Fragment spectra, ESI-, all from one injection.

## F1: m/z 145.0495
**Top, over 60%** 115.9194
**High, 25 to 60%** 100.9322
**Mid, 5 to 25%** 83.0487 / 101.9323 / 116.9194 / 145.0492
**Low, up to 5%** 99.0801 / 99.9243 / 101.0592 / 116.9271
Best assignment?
Likely inorganic or metal-containing ion. The spectrum may be mixed. RT = 1251 s Collision energy 21.5.

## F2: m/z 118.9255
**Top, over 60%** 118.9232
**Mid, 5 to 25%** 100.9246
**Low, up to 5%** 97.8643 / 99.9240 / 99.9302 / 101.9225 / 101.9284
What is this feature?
Likely inorganic or metal-containing ion. The spectrum may be mixed. RT = 1251 s Collision energy 21.5.

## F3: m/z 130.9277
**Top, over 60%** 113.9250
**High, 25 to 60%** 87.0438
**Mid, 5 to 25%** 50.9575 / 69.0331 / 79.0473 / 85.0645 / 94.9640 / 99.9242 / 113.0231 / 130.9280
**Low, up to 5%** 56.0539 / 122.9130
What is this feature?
Likely inorganic or metal-containing ion. The spectrum may be mixed. RT = 1252 s Collision energy 21.5.

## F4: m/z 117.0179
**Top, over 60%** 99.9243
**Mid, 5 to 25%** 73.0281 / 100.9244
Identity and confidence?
Likely inorganic or metal-containing ion. The spectrum may be mixed. RT = 1252 s Collision energy 21.5.

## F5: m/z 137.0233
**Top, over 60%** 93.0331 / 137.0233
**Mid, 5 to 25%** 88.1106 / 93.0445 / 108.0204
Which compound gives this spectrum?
Likely inorganic or metal-containing ion. A better scan would help confirm this. RT = 1252 s Collision energy 21.5.

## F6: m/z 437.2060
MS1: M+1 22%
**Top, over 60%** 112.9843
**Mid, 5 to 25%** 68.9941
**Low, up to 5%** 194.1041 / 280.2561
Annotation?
Best ion formula, uncertain: C23H30N2NaO5-. Another ion of the same compound would help confirm this. RT = 1252 s Collision energy 21.5.

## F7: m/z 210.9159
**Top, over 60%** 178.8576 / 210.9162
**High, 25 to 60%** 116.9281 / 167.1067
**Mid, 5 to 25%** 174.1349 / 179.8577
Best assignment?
Likely inorganic or metal-containing ion. The spectrum may be mixed. RT = 1252 s Collision energy 21.5.

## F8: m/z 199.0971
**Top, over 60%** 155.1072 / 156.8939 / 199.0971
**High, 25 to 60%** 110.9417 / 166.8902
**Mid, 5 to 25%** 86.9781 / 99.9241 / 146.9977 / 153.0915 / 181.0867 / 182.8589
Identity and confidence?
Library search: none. No formula scored well. Mass differences fit CO2 to 155.1072. The spectrum may be mixed. RT = 1252 s Collision energy 21.5.

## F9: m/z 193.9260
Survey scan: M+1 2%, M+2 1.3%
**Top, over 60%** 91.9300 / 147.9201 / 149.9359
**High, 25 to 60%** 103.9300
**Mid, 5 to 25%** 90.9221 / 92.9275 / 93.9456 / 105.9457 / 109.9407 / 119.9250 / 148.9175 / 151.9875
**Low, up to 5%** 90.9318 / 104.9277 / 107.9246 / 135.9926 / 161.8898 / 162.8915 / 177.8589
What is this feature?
Likely inorganic or metal-containing ion. RT = 1253 s Collision energy 21.5.

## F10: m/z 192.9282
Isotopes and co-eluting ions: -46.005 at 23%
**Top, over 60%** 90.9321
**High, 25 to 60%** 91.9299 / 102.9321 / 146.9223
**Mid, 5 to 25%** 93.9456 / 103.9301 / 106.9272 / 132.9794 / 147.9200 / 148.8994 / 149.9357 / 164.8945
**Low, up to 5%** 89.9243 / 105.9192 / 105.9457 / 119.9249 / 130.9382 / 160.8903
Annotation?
Likely inorganic or metal-containing ion. RT = 1253 s Collision energy 21.5.

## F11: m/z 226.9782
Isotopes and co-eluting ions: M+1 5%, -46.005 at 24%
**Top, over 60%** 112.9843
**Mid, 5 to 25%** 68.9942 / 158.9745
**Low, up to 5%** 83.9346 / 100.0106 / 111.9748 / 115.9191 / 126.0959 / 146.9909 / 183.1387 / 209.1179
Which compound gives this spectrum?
Likely inorganic or metal-containing ion. A better scan would help confirm this. RT = 1253 s Collision energy 21.5.

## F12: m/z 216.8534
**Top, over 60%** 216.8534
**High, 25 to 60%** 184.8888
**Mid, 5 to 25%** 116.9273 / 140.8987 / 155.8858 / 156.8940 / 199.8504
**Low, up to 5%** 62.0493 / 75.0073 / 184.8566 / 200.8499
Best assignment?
Likely inorganic or metal-containing ion. RT = 1253 s Collision energy 21.5.

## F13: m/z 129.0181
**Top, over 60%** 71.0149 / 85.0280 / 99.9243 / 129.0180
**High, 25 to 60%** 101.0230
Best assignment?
Likely inorganic or metal-containing ion. A better scan would help confirm this. The spectrum may be mixed. RT = 1253 s Collision energy 21.5.

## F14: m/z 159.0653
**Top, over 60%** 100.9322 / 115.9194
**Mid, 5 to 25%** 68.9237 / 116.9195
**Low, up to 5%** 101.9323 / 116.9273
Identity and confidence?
Likely inorganic or metal-containing ion. The spectrum may be mixed. RT = 1253 s Collision energy 21.5.

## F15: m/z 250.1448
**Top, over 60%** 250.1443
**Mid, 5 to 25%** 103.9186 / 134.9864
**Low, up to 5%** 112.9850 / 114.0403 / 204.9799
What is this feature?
Likely inorganic or metal-containing ion. A better scan would help confirm this. RT = 1254 s Collision energy 21.5.

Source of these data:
Sample origin: Solanum lycopersicum
Mass spectrometer: Thermo Q Exactive Plus Orbitrap
Preparation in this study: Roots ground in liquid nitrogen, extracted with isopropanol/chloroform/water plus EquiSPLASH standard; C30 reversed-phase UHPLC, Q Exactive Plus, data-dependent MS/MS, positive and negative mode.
Run details: material: roots; extract: isopropanol/chloroform/methanol lipid extraction; treatment: hypoxia (48 h waterlogging); strain: Moneymaker; method: C30 reversed phase, negative mode
Title: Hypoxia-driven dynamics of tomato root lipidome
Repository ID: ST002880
